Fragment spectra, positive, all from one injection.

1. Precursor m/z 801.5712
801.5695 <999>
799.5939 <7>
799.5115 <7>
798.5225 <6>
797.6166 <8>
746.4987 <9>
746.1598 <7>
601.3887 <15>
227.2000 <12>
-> Best ion formula, uncertain: C42H82NaO12+. This scan alone may not settle the call. Retention time: 525 s.

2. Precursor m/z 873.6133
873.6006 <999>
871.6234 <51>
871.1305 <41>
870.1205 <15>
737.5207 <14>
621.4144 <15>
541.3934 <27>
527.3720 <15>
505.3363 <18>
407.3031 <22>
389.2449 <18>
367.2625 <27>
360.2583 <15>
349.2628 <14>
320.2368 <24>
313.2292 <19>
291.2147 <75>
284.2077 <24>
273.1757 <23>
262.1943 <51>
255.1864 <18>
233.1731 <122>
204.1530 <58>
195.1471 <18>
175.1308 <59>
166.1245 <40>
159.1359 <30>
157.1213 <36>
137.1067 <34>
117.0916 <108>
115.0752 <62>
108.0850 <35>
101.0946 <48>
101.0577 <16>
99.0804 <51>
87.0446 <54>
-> Low-mass fragments fit 137.1067 C8H13N2+, 115.0752 C6H11O2+, 99.0804 C6H11O+, 87.0446 C4H7O2+. Formula: undetermined. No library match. Retention time: 525 s.

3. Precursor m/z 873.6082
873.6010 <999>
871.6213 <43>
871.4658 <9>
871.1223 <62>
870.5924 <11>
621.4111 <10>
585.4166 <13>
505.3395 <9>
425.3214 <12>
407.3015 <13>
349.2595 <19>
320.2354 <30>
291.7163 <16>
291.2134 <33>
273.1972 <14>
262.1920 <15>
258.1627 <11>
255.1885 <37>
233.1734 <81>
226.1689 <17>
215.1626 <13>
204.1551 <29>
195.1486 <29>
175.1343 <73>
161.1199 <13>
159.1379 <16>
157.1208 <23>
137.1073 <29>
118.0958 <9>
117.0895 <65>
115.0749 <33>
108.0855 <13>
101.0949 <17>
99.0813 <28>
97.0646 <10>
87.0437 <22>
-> Low-mass fragments fit 159.1379 C9H19O2+, 137.1073 C8H13N2+, 115.0749 C6H11O2+, 97.0646 C6H9O+, 87.0437 C4H7O2+. Formula: undetermined. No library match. Retention time: 526 s.

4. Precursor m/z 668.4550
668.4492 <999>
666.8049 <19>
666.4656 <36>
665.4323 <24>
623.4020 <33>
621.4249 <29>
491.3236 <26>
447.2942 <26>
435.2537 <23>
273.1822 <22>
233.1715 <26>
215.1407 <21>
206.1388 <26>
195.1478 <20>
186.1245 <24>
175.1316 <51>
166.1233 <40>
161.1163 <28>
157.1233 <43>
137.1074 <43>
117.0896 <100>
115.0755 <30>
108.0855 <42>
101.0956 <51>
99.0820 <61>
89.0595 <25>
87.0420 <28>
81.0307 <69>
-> Low-mass fragments fit 137.1074 C8H13N2+, 115.0755 C6H11O2+, 89.0595 C4H9O2+. Possible markers: 89.0595 (polyethylene glycol unit). Formula: undetermined. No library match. Retention time: 526 s.

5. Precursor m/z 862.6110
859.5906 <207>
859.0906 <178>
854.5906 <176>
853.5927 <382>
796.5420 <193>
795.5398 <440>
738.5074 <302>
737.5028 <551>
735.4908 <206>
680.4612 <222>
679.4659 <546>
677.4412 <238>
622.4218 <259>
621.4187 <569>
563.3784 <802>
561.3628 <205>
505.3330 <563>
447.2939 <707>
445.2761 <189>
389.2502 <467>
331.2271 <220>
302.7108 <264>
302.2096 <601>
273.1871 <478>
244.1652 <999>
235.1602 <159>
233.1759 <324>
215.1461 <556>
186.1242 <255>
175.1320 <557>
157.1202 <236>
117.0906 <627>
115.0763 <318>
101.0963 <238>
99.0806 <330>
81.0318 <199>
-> Low-mass fragments fit 101.0963 C6H13O+, 99.0806 C6H11O+. Formula: undetermined. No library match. Retention time: 527 s.

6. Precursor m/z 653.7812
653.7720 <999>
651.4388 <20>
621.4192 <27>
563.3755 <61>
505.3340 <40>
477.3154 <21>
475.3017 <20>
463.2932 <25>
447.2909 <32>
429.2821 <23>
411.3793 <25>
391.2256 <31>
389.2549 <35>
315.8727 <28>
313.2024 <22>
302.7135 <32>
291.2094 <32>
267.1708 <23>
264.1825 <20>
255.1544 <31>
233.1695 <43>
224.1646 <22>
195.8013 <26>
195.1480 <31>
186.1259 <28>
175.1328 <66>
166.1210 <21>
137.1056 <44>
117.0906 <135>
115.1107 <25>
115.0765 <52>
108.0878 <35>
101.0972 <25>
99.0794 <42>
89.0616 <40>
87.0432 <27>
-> Low-mass fragments fit 117.0906 C6H13O2+, 87.0432 C4H7O2+. Formula: undetermined. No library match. Retention time: 527 s.

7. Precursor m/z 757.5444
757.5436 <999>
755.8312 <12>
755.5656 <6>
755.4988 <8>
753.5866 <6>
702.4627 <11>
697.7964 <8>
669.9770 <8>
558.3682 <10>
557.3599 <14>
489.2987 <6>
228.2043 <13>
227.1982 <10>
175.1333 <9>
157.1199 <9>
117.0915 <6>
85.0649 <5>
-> Best ion formula, uncertain: C40H78NaO11+. This ion alone may not settle the call. Retention time: 527 s.

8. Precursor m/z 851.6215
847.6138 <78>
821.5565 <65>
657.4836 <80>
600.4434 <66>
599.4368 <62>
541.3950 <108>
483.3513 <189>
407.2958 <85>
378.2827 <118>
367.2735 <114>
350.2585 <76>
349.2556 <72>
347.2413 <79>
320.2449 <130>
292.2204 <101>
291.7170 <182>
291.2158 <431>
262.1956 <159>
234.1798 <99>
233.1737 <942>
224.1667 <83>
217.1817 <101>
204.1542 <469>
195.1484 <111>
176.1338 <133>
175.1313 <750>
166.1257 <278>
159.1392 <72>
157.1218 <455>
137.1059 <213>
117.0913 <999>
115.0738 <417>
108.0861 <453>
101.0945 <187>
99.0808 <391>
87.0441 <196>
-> Low-mass fragments fit 117.0913 C6H13O2+, 99.0808 C6H11O+, 87.0441 C4H7O2+. Formula: undetermined. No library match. Retention time: 528 s.
